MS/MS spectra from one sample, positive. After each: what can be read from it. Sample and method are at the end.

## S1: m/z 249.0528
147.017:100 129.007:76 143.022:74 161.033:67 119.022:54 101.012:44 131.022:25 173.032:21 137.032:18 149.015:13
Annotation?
Candidate ion formulas, none certain: C11H9N2O5+ (84% of fragment height). RT = 0.4 min

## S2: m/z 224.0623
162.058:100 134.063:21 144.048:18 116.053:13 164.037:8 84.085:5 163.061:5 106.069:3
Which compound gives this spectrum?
Unknown. RT = 0.6 min

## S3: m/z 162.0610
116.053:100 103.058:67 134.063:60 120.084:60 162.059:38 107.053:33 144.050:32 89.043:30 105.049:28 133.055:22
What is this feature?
Ion C6H12NO2S+, likely [M+H]+ of C6H11NO2S; structure open. RT = 0.7 min.
Annotated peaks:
89.043 C4H9S+ (C2H3NO2 lost)
103.058 C5H11S+ (CHNO2 lost)
107.053 C4H11OS+ (C2HNO lost)
116.053 C5H10NS+ (CH2O2 lost)
134.063 C5H12NOS+ (CO lost)
144.050 C6H10NOS+ (H2O lost)
162.059 precursor

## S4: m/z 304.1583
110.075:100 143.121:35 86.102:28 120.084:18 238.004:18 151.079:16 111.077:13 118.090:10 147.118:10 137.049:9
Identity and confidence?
Fragments with one fitting formula: 147.118 C11H15+. RT = 0.8 min

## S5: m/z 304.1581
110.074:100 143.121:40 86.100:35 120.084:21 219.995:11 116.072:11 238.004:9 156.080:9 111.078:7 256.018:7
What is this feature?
Fragments with one fitting formula: 116.072 C5H10NO2+. RT = 0.9 min

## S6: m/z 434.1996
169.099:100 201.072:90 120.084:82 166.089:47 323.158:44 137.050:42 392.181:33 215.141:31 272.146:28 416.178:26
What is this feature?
Losses from the precursor: C6H10O5 to 272.146. RT = 0.9 min

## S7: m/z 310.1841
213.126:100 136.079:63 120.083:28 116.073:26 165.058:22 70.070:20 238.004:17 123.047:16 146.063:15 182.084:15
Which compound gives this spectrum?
Best ion formula, uncertain: C20H24NO2+. The call may need more than this one scan. Some main peaks are unassigned, so the spectrum may be mixed. RT = 0.9 min

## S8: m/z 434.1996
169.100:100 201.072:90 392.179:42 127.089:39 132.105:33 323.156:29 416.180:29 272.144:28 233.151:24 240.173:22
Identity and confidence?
Losses from the precursor: C6H10O5 to 272.144. Fragments with one fitting formula: 127.089 C6H11N2O+. RT = 1.0 min

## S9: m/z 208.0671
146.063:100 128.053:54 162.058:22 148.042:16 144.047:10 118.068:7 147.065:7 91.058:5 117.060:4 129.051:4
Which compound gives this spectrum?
Not annotated. RT = 1.3 min

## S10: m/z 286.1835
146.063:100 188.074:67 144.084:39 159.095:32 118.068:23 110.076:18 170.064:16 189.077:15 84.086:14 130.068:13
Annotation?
Candidate ion formulas, none certain: C15H28NO2S+ (49% of fragment height). RT = 1.3 min

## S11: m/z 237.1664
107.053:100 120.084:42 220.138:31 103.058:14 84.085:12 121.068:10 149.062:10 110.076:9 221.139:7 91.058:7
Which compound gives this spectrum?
Candidate ion formulas, none certain: C10H25N2O2S+ (59% of fragment height). RT = 1.4 min

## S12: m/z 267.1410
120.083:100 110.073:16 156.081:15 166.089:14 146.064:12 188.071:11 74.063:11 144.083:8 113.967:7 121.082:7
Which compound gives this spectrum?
Best ion formula, uncertain: C18H19O2+. The call may need more than this one scan. Some main peaks are unassigned, so the spectrum may be mixed. RT = 1.8 min

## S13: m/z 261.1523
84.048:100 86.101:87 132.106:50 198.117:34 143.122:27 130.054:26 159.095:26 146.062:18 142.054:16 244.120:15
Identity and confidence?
Not annotated. RT = 2.2 min

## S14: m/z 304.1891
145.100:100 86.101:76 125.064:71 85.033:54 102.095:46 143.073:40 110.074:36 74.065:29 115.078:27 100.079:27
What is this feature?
No annotation. RT = 2.3 min

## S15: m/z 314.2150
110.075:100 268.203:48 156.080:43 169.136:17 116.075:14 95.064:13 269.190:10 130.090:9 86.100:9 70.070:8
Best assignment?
No annotation. RT = 2.4 min

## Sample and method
Species: Mus musculus
Mass spectrometer: impact
Infection phase: pre
Time: day 0 post-infection
Treatment: uninfected control
Extract: 50% methanol
Health: healthy
Method: LC-MS C18 positive ESI, maXis Impact
Material: feces
Latitude and longitude as deposited: 32.84 N, 117.26 W
Accession: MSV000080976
